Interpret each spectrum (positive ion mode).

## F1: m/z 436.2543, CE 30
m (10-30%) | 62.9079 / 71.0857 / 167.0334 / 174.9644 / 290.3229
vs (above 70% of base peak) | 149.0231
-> Ion formula probably C20H38NO9+. Another ion of the same compound would help confirm this. (p = 0.58) The spectrum may be mixed. tR 13.0 min.
Fragment ions: 167.0334 C8H7O4+; 149.0231 C8H5O3+; 71.0857 C5H11+

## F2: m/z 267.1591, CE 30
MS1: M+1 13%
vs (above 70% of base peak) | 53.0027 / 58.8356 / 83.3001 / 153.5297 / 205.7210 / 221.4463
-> Ion formula probably C15H23O4+. A better scan would help confirm this. Much of the strong signal is not assigned to this ion. tR 13.0 min.

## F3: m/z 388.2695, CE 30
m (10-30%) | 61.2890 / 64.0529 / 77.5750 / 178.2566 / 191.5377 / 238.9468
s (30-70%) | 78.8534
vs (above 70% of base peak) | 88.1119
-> Ion formula probably C20H38NO6+. Another ion of the same compound would help confirm this. Much of the strong signal is not assigned to this ion. The spectrum may be mixed. tR 13.0 min.

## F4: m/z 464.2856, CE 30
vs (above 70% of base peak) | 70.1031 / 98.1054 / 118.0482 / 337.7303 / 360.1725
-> Ion formula probably C22H42NO9+. Another ion of the same compound would help confirm this. Much of the strong signal is not assigned to this ion. The spectrum may be mixed. tR 13.0 min.

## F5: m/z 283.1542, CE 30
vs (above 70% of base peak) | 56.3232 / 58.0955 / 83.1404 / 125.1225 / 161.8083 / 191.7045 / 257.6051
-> The ion is C15H23O5+. May be an in-source fragment. Much of the strong signal is not assigned to this ion. The spectrum may be mixed. tR 13.0 min.

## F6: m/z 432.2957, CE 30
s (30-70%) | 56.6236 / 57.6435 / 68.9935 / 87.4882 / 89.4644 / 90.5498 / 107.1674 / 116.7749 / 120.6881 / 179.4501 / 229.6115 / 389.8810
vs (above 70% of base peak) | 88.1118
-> Ion formula probably C22H42NO7+. A better scan would help confirm this. Much of the strong signal is not assigned to this ion. The spectrum may be mixed. tR 13.0 min.

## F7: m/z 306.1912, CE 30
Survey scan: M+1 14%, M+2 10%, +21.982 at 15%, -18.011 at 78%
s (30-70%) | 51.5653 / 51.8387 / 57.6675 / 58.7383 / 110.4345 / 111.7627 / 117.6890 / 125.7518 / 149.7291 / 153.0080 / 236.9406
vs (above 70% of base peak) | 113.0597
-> Ion formula probably C14H28NO6+. Another ion of the same compound would help confirm this. Much of the strong signal is not assigned to this ion. tR 13.0 min.

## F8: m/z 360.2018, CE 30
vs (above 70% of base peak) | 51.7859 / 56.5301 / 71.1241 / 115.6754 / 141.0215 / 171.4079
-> The ion is C17H30NO7+. Another ion of the same compound would help confirm this. Much of the strong signal is not assigned to this ion. The spectrum may be mixed. tR 13.0 min.

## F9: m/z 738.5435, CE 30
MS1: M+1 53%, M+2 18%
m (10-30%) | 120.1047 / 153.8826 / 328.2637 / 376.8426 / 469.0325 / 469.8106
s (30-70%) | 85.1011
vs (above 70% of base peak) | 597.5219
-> Ion formula probably C42H77NO7P+. tR 13.0 min.
Fragment ions: 597.5219 C40H69O3+; 328.2637 C22H34NO+; 85.1011 C6H13+

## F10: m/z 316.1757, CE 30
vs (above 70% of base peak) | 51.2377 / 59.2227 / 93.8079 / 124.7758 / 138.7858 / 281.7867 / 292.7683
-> Ion formula probably C15H26NO6+. A better scan would help confirm this. Much of the strong signal is not assigned to this ion. The spectrum may be mixed. tR 13.0 min.

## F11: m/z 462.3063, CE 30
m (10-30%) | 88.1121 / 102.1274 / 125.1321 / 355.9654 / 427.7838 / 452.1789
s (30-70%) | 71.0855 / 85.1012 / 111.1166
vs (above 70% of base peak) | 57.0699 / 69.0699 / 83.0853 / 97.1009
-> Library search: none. Ranked ion formulas (unconfirmed): C23H44NO8+ 0.90. Assuming C23H44NO8+: assigned ions: 125.1321 C9H17+, 111.1166 C8H15+, 97.1009 C7H13+, 85.1012 C6H13+, 83.0853 C6H11+, 71.0855 C5H11+, 69.0699 C5H9+, 57.0699 C4H9+. The spectrum may be mixed. tR 13.0 min.

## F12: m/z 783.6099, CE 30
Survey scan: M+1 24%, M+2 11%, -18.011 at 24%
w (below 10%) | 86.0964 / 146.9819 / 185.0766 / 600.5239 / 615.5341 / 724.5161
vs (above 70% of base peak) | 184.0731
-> Ion formula probably C45H85NO7P+. What was isolated is the M+1 isotope of that ion. (p = 0.83). tR 13.0 min.

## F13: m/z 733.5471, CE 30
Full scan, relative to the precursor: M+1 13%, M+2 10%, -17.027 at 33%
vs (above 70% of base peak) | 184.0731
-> Ion formula probably C39H78N2O8P+. Another ion of the same compound would help confirm this. (p = 0.77). tR 13.0 min.
Fragment ions: 184.0731 C5H15NO4P+

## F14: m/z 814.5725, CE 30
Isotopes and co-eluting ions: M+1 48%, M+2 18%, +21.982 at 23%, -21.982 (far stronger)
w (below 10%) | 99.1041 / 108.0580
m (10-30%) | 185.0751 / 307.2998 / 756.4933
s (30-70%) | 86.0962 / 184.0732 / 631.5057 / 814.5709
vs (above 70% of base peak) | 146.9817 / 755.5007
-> Probably PC O-38:6, C46H82NO7P, as [M+Na]+. (p = 0.88). tR 13.0 min.
Fragment ions: 814.5709 C46H82NNaO7P+ precursor; 756.4933 C42H72NNaO7P+ loss of C4H10; 307.2998 C21H39O+; 146.9817 C2H5NaO4P+; 86.0962 C5H12N+

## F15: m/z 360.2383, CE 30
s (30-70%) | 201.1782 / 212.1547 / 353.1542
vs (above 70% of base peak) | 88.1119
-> Ion formula probably C18H34NO6+. Another ion of the same compound would help confirm this. (p = 0.82) The spectrum may be mixed. tR 13.0 min.
Fragment ions: 212.1547 C16H20+•; 88.1119 C5H14N+

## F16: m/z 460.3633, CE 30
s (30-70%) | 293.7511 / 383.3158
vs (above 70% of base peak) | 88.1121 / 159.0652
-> Ion formula probably C25H50NO6+. Likely class: Glycerolipids. (p = 0.72) The spectrum may be mixed. tR 13.0 min.
Fragment ions: 383.3158 C23H43O4+ loss of C2H7NO2; 159.0652 C7H11O4+

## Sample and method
Organism or sample type: Caenorhabditis elegans
MS platform: Thermo Orbitrap ID-X Tribrid
Study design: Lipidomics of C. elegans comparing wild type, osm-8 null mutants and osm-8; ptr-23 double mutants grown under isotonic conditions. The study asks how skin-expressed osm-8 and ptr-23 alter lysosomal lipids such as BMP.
Medium: NGM plates with OP50, 51 mM NaCl
Method: positive mode lipidomics, C18
Genotype: wild type
Material: whole worms (day 1 adults)
Time: day 1 adult
Dataset: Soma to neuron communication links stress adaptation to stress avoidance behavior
